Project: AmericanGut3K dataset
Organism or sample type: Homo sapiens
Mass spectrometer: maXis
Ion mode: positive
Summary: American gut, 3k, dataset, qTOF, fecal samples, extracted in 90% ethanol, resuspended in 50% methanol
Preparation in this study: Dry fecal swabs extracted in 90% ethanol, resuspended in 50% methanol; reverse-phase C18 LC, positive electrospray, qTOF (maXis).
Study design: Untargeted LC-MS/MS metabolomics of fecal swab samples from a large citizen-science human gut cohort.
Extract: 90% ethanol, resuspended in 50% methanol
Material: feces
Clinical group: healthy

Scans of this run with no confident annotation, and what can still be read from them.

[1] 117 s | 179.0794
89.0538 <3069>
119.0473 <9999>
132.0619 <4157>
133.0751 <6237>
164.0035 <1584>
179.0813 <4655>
Tentative composition C7H12N2NaO2+. This ion alone may not settle the call.

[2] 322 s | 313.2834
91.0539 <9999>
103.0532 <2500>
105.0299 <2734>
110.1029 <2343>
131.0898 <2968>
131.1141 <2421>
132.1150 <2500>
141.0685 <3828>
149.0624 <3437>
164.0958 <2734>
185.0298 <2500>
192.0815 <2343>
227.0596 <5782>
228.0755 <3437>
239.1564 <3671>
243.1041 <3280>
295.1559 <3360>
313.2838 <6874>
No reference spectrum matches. No confident formula. Low-mass fragments fit 103.0532 C8H7+, 91.0539 C7H7+.

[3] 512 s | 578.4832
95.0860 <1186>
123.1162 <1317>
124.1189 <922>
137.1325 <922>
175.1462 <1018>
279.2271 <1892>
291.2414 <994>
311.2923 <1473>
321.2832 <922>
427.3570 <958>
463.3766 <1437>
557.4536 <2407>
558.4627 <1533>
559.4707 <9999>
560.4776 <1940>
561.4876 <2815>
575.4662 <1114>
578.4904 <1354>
Tentative composition C36H65O5+. The selected precursor is its M+1 isotope peak.

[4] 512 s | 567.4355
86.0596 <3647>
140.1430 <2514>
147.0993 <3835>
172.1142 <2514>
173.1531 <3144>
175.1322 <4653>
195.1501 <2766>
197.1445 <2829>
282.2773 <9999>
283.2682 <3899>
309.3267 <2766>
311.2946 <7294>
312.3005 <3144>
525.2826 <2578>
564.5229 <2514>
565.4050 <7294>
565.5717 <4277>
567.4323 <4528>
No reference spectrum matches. No confident formula. Low-mass fragments fit 140.1430 C9H18N+, 86.0596 C4H8NO+.

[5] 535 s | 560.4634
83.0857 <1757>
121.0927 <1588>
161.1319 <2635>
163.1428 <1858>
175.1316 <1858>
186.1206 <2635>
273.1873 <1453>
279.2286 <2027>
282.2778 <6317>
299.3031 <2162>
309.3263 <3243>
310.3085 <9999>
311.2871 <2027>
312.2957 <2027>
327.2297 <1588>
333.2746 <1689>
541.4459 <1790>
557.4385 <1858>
Tentative composition C33H63NNaO4+. This ion alone may not settle the call.
Peak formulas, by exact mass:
- 333.2746 C20H38NaO2+
- 310.3085 C20H40NO+
- 282.2778 C18H36NO+
- 279.2286 C16H32NaO2+
- 175.1316 C9H19O3+
- 161.1319 C12H17+
- 83.0857 C6H11+

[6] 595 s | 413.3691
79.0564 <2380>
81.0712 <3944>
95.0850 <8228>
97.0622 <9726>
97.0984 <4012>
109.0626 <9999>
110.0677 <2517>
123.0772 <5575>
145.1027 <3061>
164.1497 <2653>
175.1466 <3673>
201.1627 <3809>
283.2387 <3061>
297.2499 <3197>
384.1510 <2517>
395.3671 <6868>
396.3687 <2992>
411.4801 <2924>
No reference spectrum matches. No confident formula. Low-mass fragments fit 95.0850 C7H11+.
